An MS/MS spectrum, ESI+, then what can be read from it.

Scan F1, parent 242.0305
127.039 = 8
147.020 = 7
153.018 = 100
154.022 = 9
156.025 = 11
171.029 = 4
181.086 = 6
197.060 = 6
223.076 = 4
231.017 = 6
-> Tentative composition C7H10ClN3NaO3+. tR 2.4 min.
Assigned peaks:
- 127.039 C6H7O3+
- 147.020 C6H8ClO2+
- 153.018 C5H7ClN2Na+

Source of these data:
Listed for the study as a whole: Aspergillaceae sp., Meruliaceae sp.
Mass spectrometer: Q Exactive Plus
Material: unwetted wood shavings
Extract: 50/50 methanol/water
Data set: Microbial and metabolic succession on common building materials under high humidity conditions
